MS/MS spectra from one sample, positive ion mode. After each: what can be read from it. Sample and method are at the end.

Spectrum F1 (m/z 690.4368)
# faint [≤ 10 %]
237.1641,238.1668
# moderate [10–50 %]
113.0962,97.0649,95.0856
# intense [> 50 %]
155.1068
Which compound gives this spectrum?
Ion C42H60NO7+, likely [M+NH4]+ of C42H56O7; structure open. This ion alone may not settle the call. Eluted at 11.1 min.
Fragment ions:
  237.1641: C18H21+
  155.1068: C9H15O2+
  113.0962: C7H13O+
  97.0649: C6H9O+
  95.0856: C7H11+

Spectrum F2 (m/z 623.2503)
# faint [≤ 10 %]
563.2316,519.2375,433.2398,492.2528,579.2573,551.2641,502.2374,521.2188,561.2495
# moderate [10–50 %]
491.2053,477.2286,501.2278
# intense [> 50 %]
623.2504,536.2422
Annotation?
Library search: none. Ranked ion formulas (unconfirmed): C35H35N4O7+ 0.11. Eluted at 11.1 min.

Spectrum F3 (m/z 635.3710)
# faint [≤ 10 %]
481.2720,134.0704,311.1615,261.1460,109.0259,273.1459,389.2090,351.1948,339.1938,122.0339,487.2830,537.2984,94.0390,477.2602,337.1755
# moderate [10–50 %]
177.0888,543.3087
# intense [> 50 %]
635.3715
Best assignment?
Ion C40H52NaO5+, likely [M+Na]+ of C40H52O5; structure open. This ion alone may not settle the call. Eluted at 11.1 min.
Fragment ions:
  635.3715: C40H52NaO5+ (precursor)
  543.3087: C33H44NaO5+ (C7H8 lost)
  537.2984: C34H42NaO4+ (C6H10O lost)
  481.2720: C31H38NaO3+
  477.2602: C28H38NaO5+
  389.2090: C24H30NaO3+
  351.1948: C23H27O3+
  339.1938: C20H28NaO3+
  311.1615: C18H24NaO3+
  273.1459: C15H22NaO3+
  261.1460: C14H22NaO3+
  177.0888: C9H14NaO2+
  109.0259: C4H6NaO2+

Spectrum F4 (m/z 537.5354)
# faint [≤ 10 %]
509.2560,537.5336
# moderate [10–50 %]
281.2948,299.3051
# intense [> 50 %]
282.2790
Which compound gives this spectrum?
Likely N-[2-(hexadecanoylamino)ethyl]hexadecanamide, CCCCCCCCCCCCCCCC(=O)NCCNC(=O)CCCCCCCCCCCCCCC or a close isomer (C34H68N2O2, [M+H]+). Likely class: Fatty Acyls. Eluted at 11.1 min.
Candidates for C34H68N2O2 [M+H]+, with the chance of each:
  N-[2-(hexadecanoylamino)ethyl]hexadecanamide, CCCCCCCCCCCCCCCC(=O)NCCNC(=O)CCCCCCCCCCCCCCC, p=72%
  2-hexyl-N-[2-(2-hexyldecanoylamino)ethyl]decanamide, CCCCCCCCC(CCCCCC)C(=O)NCCNC(=O)C(CCCCCC)CCCCCCCC, p=4%
  other, p=24%
Fragment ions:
  537.5336: C34H69N2O2+ (precursor)
  299.3051: C18H39N2O+
  282.2790: C18H36NO+
  281.2948: C18H37N2+

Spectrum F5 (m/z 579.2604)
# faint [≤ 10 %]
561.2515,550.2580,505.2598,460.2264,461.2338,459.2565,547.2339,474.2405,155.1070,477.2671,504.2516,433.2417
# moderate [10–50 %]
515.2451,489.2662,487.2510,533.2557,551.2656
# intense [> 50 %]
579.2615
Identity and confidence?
Ion formula probably C34H35N4O5+. This ion alone may not settle the call. Eluted at 11.1 min.
Fragment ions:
  579.2615: C34H35N4O5+ (precursor)
  561.2515: C34H33N4O4+ (H2O lost)
  551.2656: C33H35N4O4+ (CO lost)
  550.2580: C33H34N4O4+•
  547.2339: C33H31N4O4+ (CH4O lost)
  533.2557: C33H33N4O3+ (CH2O2 lost)
  515.2451: C33H31N4O2+ (CH2O2 + H2O lost)
  505.2598: C32H33N4O2+ (C2H2O3 lost)
  489.2662: C32H33N4O+ (C2H2O4 lost)
  487.2510: C32H31N4O+ (C2H4O4 lost)
  155.1070: C9H15O2+

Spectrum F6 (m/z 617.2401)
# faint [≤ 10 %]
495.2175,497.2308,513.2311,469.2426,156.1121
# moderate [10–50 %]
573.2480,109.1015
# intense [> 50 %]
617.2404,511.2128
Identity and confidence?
Ion formula probably C36H33N4O6+. Eluted at 11.1 min.
Fragment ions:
  617.2404: C36H33N4O6+ (precursor)
  109.1015: C8H13+

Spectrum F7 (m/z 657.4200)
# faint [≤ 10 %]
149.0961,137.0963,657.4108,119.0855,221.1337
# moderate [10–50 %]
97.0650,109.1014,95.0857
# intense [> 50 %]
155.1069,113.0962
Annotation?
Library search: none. Ranked ion formulas (unconfirmed): C35H61O11+ 0.47. Small ions: 155.1069 C9H15O2+, 149.0961 C10H13O+, 137.0963 C9H13O+, 119.0855 C9H11+, 113.0962 C7H13O+, 109.1014 C8H13+, 97.0650 C6H9O+, 95.0857 C7H11+. Eluted at 11.1 min.

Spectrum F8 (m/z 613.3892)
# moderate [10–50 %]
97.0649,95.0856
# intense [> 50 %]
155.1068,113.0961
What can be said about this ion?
Ion formula probably C40H53O5+. Eluted at 11.1 min.
Fragment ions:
  155.1068: C9H15O2+
  113.0961: C7H13O+
  97.0649: C6H9O+
  95.0856: C7H11+

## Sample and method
Source given for the study: environmental samples
Acquired on: Q Exactive
Sample: extract: PPL solid-phase extraction, methanol elution; method: C18 reverse phase, positive ESI, Q Exactive; material: seawater dissolved organic matter
Title: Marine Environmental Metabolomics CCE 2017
